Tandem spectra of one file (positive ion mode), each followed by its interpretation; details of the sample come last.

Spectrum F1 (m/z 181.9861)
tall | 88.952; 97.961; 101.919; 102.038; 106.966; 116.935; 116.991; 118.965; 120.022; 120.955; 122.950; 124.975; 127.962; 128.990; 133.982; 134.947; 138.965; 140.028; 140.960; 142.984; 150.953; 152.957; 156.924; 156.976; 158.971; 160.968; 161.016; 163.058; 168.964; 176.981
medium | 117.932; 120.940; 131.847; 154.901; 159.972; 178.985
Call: Reads as inorganic or metal-containing ion. Eluted at 4.6 min.

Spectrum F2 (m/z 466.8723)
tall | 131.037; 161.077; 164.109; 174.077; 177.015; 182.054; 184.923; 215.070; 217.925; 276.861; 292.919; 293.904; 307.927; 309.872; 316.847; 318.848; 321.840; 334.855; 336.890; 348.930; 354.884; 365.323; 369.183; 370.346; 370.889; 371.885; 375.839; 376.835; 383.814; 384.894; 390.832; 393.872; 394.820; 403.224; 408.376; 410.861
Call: Reads as inorganic or metal-containing ion. Eluted at 4.6 min.

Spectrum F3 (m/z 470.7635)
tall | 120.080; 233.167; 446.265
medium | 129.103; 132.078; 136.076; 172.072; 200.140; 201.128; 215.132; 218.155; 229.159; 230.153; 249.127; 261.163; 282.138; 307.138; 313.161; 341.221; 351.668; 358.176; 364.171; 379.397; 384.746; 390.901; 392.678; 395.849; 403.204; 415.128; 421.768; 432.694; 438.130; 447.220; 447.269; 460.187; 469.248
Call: Unassigned. Eluted at 3.5 min.

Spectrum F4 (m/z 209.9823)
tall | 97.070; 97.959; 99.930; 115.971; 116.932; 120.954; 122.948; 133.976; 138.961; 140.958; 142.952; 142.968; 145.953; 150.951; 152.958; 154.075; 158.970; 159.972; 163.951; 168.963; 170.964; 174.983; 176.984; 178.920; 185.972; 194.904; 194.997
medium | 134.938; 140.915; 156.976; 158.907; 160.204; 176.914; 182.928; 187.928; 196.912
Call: Reads as inorganic or metal-containing ion. Eluted at 4.5 min.

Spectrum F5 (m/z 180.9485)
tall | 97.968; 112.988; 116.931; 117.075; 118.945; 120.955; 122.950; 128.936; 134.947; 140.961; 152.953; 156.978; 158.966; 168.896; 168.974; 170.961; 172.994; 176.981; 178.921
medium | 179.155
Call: Reads as inorganic or metal-containing ion. Eluted at 4.6 min.

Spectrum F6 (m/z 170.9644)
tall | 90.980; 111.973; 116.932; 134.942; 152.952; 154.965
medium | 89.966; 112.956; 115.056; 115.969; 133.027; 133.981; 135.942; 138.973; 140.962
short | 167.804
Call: Reads as inorganic or metal-containing ion. Eluted at 4.5 min.

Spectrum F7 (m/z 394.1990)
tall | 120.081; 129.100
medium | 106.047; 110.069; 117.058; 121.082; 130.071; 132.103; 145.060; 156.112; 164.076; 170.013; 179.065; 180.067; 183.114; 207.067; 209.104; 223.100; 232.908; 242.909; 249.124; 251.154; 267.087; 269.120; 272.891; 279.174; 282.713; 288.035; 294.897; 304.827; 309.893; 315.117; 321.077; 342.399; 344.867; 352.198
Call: Unknown. Eluted at 3.5 min.

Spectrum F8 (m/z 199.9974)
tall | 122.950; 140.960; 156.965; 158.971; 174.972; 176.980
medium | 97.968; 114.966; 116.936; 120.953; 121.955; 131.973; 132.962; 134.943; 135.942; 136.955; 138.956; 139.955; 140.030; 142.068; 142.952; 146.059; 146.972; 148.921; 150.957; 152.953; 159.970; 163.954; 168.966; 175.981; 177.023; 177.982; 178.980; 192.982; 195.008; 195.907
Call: Reads as inorganic or metal-containing ion. This scan alone may not settle the call. Eluted at 3.6 min.

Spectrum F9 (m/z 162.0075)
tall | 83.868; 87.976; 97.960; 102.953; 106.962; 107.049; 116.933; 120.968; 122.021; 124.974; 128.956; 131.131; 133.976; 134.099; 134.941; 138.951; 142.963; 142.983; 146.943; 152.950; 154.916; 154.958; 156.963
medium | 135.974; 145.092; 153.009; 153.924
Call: Reads as inorganic or metal-containing ion. Eluted at 4.5 min.

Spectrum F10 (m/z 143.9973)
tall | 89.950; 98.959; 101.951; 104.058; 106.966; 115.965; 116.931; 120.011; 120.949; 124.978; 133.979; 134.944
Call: Reads as inorganic or metal-containing ion. Eluted at 4.4 min.

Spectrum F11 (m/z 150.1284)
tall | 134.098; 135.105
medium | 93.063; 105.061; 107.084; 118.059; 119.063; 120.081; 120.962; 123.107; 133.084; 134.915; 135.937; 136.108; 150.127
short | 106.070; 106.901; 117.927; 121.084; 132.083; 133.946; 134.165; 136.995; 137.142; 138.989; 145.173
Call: Best ion formula, uncertain: C10H16N+. This spectrum alone may not be enough to confirm it. Eluted at 4.4 min.
Peak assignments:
m/z 120.081 C8H10N+
m/z 134.098 C9H12N+
m/z 135.105 C9H13N+•
m/z 150.127 C10H16N+ precursor

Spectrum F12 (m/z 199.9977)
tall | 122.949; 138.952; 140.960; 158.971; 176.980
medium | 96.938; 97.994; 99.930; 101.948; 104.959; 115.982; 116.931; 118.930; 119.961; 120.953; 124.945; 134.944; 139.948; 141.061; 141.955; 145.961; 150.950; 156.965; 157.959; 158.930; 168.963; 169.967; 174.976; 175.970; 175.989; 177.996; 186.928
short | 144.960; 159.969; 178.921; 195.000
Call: Reads as inorganic or metal-containing ion. Eluted at 4.5 min.

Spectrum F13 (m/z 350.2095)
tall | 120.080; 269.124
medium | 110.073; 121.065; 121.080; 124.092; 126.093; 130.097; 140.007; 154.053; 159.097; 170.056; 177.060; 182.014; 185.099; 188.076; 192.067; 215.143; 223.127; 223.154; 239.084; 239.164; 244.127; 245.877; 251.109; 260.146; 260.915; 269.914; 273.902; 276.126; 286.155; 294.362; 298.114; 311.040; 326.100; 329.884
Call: No annotation. Eluted at 3.5 min.

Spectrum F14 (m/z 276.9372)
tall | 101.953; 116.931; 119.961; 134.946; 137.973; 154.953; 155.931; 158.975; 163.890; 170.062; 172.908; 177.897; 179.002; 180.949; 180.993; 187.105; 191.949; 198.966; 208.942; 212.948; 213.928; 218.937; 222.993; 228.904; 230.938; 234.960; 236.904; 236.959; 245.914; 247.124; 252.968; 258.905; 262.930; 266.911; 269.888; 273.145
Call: Reads as inorganic or metal-containing ion. Eluted at 4.6 min.

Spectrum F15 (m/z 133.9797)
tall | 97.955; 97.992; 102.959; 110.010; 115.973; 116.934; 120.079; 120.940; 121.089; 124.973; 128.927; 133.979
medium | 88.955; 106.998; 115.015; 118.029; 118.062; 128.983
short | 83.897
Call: Reads as inorganic or metal-containing ion. This scan alone may not settle the call. Eluted at 3.8 min.

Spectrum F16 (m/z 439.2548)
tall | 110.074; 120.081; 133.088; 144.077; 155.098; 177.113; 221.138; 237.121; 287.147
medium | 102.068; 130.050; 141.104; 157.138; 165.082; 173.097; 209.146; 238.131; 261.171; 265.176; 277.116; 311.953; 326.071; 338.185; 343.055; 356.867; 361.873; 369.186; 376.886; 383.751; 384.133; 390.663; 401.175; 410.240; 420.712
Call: Unassigned. Eluted at 3.7 min.

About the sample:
Species: Homo sapiens
Mass spectrometer: maXis
Preparation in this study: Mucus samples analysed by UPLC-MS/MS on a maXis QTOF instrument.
Material: sinus mucus
Project: CF sinusitis samples
Keywords: cystic fibrosis, sinusitis, sputum
